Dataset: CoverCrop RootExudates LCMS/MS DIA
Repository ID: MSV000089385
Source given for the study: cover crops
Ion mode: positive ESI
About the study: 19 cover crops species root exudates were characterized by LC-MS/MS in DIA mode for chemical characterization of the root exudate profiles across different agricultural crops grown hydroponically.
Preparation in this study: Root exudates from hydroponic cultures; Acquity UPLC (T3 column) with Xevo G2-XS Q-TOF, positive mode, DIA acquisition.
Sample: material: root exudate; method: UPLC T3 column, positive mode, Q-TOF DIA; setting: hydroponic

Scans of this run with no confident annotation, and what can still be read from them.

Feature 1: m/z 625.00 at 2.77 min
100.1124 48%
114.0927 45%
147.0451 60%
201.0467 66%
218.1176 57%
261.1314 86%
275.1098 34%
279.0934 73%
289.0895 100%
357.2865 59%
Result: Likely inorganic or metal-containing ion. This scan alone may not settle the call. (p = 0.78)

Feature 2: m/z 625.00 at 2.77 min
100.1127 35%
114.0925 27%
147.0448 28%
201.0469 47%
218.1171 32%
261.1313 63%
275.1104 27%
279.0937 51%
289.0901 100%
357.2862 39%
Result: Likely inorganic or metal-containing ion. This scan alone may not settle the call. (p = 0.78)

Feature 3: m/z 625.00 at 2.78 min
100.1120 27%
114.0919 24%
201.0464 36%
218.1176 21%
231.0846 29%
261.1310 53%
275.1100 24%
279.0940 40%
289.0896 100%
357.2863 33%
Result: Likely inorganic or metal-containing ion. This scan alone may not settle the call. (p = 0.78)

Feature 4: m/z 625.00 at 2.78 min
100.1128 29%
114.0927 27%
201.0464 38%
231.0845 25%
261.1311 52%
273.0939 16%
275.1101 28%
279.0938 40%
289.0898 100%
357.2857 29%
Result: Likely inorganic or metal-containing ion. This scan alone may not settle the call. (p = 0.78)

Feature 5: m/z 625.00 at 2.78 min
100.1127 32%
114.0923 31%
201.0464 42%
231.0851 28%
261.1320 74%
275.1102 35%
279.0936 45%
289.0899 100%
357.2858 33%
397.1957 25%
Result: Likely inorganic or metal-containing ion. This scan alone may not settle the call. (p = 0.78)

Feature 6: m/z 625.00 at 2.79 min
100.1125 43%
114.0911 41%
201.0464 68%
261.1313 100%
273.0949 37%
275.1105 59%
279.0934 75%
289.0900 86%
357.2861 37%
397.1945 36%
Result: Likely inorganic or metal-containing ion. This scan alone may not settle the call. (p = 0.78)

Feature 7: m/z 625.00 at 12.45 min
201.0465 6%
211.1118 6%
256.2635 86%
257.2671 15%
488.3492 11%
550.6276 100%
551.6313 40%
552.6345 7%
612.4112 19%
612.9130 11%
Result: Likely siloxane background ion. This scan alone may not settle the call. (p = 0.93)

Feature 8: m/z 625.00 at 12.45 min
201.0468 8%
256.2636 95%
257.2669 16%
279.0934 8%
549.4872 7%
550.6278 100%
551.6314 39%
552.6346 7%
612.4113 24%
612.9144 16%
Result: Likely siloxane background ion. This scan alone may not settle the call. (p = 0.93)

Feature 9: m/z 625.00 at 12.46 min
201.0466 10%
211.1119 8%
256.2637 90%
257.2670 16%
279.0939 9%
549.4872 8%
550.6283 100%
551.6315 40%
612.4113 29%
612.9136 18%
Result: Likely siloxane background ion. This scan alone may not settle the call. (p = 0.93)

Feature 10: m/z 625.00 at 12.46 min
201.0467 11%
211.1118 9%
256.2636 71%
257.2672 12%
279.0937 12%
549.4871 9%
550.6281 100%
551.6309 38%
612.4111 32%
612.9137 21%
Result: Likely siloxane background ion. This scan alone may not settle the call. (p = 0.93)

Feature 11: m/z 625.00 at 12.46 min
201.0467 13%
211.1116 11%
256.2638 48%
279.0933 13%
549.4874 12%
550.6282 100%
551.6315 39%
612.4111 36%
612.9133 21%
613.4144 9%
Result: Likely siloxane background ion. This scan alone may not settle the call. (p = 0.93)

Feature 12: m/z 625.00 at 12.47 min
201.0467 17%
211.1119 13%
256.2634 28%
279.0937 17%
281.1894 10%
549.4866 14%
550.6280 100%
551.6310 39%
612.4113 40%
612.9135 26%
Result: Likely siloxane background ion. This scan alone may not settle the call. (p = 0.93)

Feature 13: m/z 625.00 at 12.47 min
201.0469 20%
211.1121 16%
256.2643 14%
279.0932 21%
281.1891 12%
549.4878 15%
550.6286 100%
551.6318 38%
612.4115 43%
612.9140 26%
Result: Likely siloxane background ion. This scan alone may not settle the call. (p = 0.93)

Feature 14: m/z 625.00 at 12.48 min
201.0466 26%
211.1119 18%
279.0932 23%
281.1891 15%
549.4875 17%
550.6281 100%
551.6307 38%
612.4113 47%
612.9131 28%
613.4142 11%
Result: Likely siloxane background ion. This scan alone may not settle the call. (p = 0.93)

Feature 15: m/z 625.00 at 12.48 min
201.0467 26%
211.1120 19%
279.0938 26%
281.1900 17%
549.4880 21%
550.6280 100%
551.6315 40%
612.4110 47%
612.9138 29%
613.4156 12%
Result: Likely siloxane background ion. This scan alone may not settle the call. (p = 0.93)

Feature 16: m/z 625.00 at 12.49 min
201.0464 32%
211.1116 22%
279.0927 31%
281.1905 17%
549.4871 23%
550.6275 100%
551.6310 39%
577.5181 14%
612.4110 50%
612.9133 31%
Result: Likely siloxane background ion. This scan alone may not settle the call. (p = 0.93)

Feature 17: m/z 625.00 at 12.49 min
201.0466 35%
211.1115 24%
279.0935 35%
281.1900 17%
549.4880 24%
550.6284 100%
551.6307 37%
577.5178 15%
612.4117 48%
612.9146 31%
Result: Likely siloxane background ion. This scan alone may not settle the call. (p = 0.93)

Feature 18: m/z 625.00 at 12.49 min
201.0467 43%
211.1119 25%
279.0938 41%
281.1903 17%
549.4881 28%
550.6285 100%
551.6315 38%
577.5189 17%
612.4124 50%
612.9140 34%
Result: Likely siloxane background ion. This scan alone may not settle the call. (p = 0.93)

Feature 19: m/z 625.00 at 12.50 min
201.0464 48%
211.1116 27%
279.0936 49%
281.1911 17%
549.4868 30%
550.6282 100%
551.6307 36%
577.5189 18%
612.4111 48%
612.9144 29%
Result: Likely siloxane background ion. This scan alone may not settle the call. (p = 0.93)

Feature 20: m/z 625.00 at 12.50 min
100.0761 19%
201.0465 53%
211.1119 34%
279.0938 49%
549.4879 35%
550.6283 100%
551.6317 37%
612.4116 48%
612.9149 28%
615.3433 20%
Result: Likely siloxane background ion. This scan alone may not settle the call. (p = 0.93)

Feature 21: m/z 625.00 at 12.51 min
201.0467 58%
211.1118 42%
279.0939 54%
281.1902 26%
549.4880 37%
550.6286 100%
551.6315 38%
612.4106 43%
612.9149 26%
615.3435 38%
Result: Likely siloxane background ion. This scan alone may not settle the call. (p = 0.93)

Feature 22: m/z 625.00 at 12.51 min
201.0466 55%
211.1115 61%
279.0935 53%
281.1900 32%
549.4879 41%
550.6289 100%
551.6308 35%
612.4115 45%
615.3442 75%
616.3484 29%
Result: Likely siloxane background ion. This scan alone may not settle the call. (p = 0.93)

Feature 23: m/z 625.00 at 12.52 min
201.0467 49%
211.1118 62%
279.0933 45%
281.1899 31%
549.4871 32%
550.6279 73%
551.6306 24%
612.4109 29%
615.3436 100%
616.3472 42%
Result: Likely siloxane background ion. This scan alone may not settle the call. (p = 0.93)

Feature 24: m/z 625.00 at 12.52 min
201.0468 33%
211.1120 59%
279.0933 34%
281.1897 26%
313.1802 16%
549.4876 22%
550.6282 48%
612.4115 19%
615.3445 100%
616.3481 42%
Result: Likely siloxane background ion. This scan alone may not settle the call. (p = 0.93)

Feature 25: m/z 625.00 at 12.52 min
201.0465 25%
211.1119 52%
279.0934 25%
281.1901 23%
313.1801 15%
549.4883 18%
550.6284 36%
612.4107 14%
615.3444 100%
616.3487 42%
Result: Likely siloxane background ion. This scan alone may not settle the call. (p = 0.93)

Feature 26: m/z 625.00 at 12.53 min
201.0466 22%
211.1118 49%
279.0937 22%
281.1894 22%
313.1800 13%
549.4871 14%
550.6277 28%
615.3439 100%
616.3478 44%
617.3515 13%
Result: Likely siloxane background ion. This scan alone may not settle the call. (p = 0.93)

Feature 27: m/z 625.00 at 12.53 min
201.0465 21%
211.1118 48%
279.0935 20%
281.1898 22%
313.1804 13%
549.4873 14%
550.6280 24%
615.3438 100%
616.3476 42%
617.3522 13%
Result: Likely siloxane background ion. This scan alone may not settle the call. (p = 0.93)

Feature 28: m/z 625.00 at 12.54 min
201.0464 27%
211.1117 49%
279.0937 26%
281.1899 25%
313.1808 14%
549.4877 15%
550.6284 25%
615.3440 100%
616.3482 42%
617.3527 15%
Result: Likely siloxane background ion. This scan alone may not settle the call. (p = 0.93)

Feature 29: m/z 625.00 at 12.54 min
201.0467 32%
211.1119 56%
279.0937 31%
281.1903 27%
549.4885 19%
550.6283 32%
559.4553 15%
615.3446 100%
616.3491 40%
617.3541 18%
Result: Likely siloxane background ion. This scan alone may not settle the call. (p = 0.93)

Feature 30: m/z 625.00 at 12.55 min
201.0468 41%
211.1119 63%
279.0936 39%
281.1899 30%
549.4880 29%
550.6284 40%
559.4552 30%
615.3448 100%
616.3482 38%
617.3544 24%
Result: Likely siloxane background ion. This scan alone may not settle the call. (p = 0.93)

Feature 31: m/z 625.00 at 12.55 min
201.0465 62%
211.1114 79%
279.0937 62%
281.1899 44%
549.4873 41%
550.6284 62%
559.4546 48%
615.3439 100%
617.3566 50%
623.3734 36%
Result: Likely siloxane background ion. This scan alone may not settle the call. (p = 0.93)

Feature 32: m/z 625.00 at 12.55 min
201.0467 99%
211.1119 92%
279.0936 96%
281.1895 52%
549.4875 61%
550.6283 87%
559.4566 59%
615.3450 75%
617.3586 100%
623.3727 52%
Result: Likely siloxane background ion. This scan alone may not settle the call. (p = 0.93)

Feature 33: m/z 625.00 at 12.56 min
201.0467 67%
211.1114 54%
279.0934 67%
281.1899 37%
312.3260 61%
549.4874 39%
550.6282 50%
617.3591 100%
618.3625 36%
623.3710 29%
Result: Likely siloxane background ion. This scan alone may not settle the call. (p = 0.93)

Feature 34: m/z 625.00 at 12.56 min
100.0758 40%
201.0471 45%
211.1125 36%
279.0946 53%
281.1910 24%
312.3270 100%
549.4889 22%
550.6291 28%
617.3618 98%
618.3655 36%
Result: Likely siloxane background ion. This scan alone may not settle the call. (p = 0.93)
